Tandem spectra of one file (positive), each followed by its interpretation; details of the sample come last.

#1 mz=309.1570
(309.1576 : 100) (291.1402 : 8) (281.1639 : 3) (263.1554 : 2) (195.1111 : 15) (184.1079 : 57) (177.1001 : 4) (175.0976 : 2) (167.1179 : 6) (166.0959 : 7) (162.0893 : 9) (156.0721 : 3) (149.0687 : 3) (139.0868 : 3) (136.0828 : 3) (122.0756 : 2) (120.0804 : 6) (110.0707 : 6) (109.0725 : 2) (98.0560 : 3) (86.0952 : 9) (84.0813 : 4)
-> Small ions: 86.0952 C5H12N+, 84.0813 C5H10N+. Candidate ion formulas, none certain: C14H21N4O4+ 0.11. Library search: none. Observed at 1.8 min.

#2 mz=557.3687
(557.3685 : 100)(precursor) (443.3080 : 21) (442.3046 : 93) (414.3091 : 10) (369.2520 : 17) (330.2233 : 6) (329.2199 : 41)(C15H29N4O4+) (311.2098 : 9)(C15H27N4O3+) (294.1819 : 4) (256.1673 : 13) (231.1538 : 4) (230.1507 : 37) (229.1553 : 8)(C11H21N2O3+) (213.1610 : 4)(C11H21N2O2+) (212.1395 : 5)(C10H18N3O2+) (210.1605 : 6)(C11H20N3O+) (185.1645 : 5)(C10H21N2O+) (130.1049 : 4) (129.1019 : 72)(C6H13N2O+) (116.0703 : 11)(C5H10NO2+) (86.0957 : 7)(C5H12N+) (84.0800 : 20)(C5H10N+)
-> Tentatively CCC(C)C(NC(=O)C(NC(=O)C(CCCCN)NC(=O)C(N)C(C)O)C(C)C)C(=O)N1CCCC1C(=O)O or a related isomer (C26H48N6O7, [M+H]+). Estimated probability 0.52. Observed at 1.3 min.
Ranked candidates for C26H48N6O7 [M+H]+: CCC(C)C(NC(=O)C(NC(=O)C(CCCCN)NC(=O)C(N)C(C)O)C(C)C)C(=O)N1CCCC1C(=O)O, p=16%; none of these, p=84%

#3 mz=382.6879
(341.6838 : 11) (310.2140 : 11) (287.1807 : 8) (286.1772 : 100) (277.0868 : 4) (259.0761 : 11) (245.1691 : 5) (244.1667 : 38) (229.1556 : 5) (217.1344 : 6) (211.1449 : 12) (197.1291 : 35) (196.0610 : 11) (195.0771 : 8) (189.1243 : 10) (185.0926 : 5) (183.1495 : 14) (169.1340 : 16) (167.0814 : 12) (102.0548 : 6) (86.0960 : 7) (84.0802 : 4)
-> Small ions: 102.0548 C4H8NO2+, 86.0960 C5H12N+. Formula: undetermined. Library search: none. Observed at 1.5 min.

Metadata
Organism listed for the study: Escherichia coli
MS platform: maXis 4G
Medium: tryptic soy broth
Material: culture supernatant
Extract: solid-phase extraction, methanol eluate
Study: AMG Bloom Attack
